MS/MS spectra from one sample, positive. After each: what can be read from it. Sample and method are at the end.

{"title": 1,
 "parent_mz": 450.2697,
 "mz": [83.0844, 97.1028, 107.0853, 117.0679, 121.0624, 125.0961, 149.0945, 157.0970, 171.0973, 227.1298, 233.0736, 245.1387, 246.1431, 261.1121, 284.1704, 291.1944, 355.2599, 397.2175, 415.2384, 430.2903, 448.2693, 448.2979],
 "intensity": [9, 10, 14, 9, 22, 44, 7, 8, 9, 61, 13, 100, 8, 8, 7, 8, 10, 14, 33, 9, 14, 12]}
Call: Main product ions: 245.1387 C12H21O5+, 125.0961 C8H13O+, 107.0853 C8H11+, 83.0844 C6H11+. Best ion formula, uncertain: C21H40NO9+. (p = 0.64). It comes off at 3.6 min.

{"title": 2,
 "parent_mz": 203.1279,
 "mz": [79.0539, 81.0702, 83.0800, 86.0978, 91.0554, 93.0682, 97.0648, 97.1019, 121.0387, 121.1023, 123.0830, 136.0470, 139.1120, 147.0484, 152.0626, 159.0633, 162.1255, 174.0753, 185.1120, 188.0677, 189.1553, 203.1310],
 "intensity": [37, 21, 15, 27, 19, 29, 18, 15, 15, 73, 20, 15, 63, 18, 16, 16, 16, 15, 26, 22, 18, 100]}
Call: Losses from the precursor: CH2O2 + H2O to 139.1120. Fragments with one fitting formula: 97.0648 C6H9O+, 81.0702 C6H9+. It comes off at 3.1 min.

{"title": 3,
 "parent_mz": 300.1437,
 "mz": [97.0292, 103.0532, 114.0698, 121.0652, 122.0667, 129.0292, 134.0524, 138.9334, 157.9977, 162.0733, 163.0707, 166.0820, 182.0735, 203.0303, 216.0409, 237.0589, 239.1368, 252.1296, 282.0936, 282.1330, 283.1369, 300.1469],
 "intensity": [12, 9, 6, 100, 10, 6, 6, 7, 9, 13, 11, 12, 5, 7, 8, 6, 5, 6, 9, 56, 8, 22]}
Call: Best ion formula, uncertain: C14H22NO6+. A better scan would help confirm this. (p = 0.83). It comes off at 1.1 min.
Chance of each structure for C14H21NO6 [M+H]+: O=CC(NCCc1ccccc1O)C(O)C(O)C(O)CO 0.10; not listed 0.90

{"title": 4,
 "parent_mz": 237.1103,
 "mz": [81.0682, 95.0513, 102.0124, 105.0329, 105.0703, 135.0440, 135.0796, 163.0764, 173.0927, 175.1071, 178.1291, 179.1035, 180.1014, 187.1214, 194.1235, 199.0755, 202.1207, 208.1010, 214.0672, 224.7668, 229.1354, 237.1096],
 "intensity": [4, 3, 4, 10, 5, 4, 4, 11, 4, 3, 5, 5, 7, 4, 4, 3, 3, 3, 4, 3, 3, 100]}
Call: Ion formula C11H18NaO4+; adduct and structure open. Another ion of the same compound would help confirm this. It comes off at 3.2 min.

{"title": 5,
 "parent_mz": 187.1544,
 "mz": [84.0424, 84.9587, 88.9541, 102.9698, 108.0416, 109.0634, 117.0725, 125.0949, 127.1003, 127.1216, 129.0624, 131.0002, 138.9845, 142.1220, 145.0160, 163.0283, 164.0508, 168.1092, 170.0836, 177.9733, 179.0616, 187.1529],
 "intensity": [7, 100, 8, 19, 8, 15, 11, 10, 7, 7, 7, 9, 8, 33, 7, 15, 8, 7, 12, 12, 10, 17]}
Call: Fragments with one fitting formula: 142.1220 C8H16NO+. It comes off at 0.9 min.

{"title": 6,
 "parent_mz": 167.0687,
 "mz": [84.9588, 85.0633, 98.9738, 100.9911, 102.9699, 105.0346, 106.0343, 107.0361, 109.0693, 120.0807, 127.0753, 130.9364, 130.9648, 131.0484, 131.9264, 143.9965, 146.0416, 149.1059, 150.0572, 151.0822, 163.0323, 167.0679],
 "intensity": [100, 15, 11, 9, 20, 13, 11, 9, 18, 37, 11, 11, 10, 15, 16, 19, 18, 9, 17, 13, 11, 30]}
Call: Fragments with one fitting formula: 127.0753 C7H11O2+. It comes off at 1.8 min.

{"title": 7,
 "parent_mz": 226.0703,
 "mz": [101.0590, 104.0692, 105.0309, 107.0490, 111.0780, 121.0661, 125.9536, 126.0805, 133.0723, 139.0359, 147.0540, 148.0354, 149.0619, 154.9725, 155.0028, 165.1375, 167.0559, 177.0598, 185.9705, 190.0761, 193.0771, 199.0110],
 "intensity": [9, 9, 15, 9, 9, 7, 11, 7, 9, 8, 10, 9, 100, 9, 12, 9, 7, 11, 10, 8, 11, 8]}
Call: Fragments with one fitting formula: 167.0559 C6H7N4O2+, 107.0490 C7H7O+, 101.0590 C5H9O2+. It comes off at 0.8 min.

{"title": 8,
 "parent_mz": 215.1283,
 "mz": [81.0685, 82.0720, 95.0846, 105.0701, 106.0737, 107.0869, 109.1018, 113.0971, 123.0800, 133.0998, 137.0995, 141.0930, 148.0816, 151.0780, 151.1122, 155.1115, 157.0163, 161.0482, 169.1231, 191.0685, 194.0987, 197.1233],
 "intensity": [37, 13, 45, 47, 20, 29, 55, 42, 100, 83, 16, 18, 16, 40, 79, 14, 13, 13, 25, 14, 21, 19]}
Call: Peaks explained: 151.1122 C10H15O+, 123.0800 C8H11O+, 109.1018 C8H13+, 105.0701 C8H9+, 95.0846 C7H11+. Ion formula C11H19O4+; adduct and structure open. It comes off at 3.2 min.

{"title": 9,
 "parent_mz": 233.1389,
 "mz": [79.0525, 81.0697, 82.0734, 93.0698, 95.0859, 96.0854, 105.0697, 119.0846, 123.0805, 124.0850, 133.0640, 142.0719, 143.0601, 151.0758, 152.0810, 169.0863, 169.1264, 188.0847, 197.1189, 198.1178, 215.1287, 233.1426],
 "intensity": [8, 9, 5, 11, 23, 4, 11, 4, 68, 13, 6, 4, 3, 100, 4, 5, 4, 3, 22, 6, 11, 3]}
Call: Best ion formula, uncertain: C11H21O5+. This spectrum alone may not be enough to confirm it. (p = 0.66). It comes off at 2.9 min.

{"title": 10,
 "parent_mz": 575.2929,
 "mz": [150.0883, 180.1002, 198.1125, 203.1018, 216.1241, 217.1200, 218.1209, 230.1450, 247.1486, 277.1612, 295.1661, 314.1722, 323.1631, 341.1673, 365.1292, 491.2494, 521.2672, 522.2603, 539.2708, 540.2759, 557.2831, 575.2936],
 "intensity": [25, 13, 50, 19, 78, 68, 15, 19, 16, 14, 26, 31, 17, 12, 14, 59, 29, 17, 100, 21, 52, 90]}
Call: Losses from the precursor: 2 H2O to 539.2708. It comes off at 2.5 min.

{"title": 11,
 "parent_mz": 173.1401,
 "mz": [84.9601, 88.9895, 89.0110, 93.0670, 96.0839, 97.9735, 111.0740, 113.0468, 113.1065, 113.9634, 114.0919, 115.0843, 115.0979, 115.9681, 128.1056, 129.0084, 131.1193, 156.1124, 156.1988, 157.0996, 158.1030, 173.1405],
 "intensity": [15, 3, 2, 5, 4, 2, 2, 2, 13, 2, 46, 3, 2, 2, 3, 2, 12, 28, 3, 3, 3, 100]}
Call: [M+H]+ of C7H16N4O; best candidate, uncertain: Acetylagmatine, CC(=O)NCCCCNC(=N)N. A better scan would help confirm this. (p = 0.61). It comes off at 0.6 min.
Chance of each structure for C7H16N4O [M+H]+: Acetylagmatine, CC(=O)NCCCCNC(=N)N 0.61; not listed 0.39

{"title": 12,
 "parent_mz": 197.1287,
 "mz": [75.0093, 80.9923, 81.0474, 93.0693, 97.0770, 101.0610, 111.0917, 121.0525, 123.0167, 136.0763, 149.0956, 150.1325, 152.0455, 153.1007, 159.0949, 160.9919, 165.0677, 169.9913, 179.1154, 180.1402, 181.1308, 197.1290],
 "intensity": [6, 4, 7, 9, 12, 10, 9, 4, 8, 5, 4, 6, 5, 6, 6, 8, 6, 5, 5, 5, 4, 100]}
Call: Assigned ions: 136.0763 C8H10NO+, 111.0917 C6H11N2+, 93.0693 C7H9+. Best ion formula, uncertain: C10H17N2O2+. It comes off at 2.5 min.

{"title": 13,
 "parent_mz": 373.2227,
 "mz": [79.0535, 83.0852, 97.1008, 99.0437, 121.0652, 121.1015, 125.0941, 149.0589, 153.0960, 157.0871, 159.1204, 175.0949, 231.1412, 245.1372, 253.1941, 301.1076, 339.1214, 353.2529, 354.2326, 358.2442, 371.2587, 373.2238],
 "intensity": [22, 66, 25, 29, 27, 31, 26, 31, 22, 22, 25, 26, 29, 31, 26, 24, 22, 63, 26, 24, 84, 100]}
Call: Fragments with one fitting formula: 99.0437 C5H7O2+, 97.1008 C7H13+, 83.0852 C6H11+. It comes off at 3.3 min.

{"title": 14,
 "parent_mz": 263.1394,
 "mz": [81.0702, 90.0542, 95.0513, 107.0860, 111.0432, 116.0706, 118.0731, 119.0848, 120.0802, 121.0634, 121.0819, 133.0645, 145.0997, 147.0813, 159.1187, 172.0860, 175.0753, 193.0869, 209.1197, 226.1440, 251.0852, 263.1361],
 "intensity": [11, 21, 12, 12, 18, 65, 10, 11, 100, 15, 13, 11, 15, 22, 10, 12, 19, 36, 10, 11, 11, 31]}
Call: Main product ions: 120.0802 C8H10N+, 116.0706 C5H10NO2+, 90.0542 C3H8NO2+. Likely formula C14H18N2O3 ([M+H]+, ion C14H19N2O3+). Class: Carboxylic acids and derivatives. (p = 0.86). It comes off at 2.7 min.
Chance of each structure for C14H18N2O3 [M+H]+: Reposal, CCC1(C2=CC3CCC(C2)C3)C(=O)NC(=O)NC1=O 0.25; Methohexital, C=CCC1(C(C)C#CCC)C(=O)NC(=O)N(C)C1=O 0.06; not listed 0.69

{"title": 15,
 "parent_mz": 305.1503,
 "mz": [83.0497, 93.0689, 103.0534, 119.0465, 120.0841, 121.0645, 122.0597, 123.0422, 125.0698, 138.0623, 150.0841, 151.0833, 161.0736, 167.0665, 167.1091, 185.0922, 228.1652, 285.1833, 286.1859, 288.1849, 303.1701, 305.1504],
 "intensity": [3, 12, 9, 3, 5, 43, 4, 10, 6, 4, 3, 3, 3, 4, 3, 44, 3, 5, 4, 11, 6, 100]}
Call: Assigned ions: 185.0922 C8H13N2O3+, 121.0645 C8H9O+, 93.0689 C7H9+. Best ion formula, uncertain: C16H21N2O4+. (p = 0.61). It comes off at 2.6 min.

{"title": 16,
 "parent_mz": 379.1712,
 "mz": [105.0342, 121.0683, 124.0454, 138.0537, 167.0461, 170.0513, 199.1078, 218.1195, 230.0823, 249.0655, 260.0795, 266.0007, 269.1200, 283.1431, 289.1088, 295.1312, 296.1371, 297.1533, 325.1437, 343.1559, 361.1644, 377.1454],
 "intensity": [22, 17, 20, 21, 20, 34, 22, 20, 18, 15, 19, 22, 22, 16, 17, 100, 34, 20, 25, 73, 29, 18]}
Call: Losses from the precursor: C6H12O6 to 199.1078. It comes off at 0.8 min.

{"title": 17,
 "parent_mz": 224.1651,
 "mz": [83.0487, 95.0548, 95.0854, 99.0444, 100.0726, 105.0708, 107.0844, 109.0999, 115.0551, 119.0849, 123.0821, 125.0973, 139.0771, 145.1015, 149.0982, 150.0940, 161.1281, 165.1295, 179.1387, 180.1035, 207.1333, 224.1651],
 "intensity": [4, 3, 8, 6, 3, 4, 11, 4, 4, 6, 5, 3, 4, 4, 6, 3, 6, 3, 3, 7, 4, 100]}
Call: Peaks explained: 107.0844 C8H11+, 95.0854 C7H11+. Ion formula C13H22NO2+; adduct and structure open. It comes off at 2.8 min.

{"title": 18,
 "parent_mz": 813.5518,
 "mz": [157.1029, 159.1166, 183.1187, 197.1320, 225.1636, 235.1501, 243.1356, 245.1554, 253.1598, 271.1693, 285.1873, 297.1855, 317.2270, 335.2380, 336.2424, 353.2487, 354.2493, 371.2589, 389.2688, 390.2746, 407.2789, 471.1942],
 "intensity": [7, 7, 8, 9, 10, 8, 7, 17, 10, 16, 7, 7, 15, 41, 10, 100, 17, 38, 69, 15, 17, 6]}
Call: Fragments: 407.2789 C24H39O5+, 389.2688 C24H37O4+, 271.1693 C18H23O2+. Ion formula C48H77O10+; adduct and structure open. It comes off at 3.6 min.

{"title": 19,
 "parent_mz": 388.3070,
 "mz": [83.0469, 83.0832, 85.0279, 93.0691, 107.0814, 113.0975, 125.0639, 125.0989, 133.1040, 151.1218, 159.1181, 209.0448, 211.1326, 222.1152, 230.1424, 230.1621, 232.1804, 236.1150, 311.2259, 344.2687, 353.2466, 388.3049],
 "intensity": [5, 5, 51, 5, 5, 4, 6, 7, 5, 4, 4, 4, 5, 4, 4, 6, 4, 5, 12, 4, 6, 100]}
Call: Best ion formula, uncertain: C21H42NO5+. A better scan would help confirm this. (p = 0.88). It comes off at 3.7 min.

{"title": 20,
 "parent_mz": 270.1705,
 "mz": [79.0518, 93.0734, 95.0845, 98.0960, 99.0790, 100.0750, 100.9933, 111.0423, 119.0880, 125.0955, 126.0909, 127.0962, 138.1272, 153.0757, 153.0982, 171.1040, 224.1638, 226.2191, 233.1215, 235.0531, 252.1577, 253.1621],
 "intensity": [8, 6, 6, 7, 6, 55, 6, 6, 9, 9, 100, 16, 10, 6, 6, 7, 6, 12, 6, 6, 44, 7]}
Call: Main product ions: 138.1272 C9H16N+, 126.0909 C7H12NO+, 125.0955 C8H13O+, 100.0750 C5H10NO+. Likely formula C14H23NO4 ([M+H]+, ion C14H24NO4+). (p = 0.87). It comes off at 3.4 min.

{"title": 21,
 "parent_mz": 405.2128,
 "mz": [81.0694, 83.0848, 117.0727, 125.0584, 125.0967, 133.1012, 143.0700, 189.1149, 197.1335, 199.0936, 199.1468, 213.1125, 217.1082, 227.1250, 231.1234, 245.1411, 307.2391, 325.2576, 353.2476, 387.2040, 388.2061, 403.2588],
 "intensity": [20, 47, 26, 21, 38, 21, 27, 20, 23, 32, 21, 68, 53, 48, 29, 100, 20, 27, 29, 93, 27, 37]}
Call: Fragments with one fitting formula: 143.0700 C7H11O3+, 133.1012 C10H13+, 83.0848 C6H11+, 81.0694 C6H9+. It comes off at 3.3 min.

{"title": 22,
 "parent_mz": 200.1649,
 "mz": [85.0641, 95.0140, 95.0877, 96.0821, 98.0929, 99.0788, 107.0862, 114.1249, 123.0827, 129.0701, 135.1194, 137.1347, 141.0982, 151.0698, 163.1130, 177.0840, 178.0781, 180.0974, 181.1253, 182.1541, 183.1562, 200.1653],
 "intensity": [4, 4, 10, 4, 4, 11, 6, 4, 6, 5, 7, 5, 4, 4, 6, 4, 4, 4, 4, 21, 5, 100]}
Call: Main product ions: 182.1541 C11H20NO+, 107.0862 C8H11+, 85.0641 C5H9O+. Best ion formula, uncertain: C11H22NO2+. It comes off at 3.2 min.

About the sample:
Organism or sample type: Homo sapiens
Acquired on: maXis
Extract: 90% EtOH
Clinical group: vaginal birth
Material: stool
Treatment: antibiotic use within <1 month
Data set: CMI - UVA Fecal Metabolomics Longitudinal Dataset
Keywords: CMI, GNPS, Fecal, Metabolomics
MassIVE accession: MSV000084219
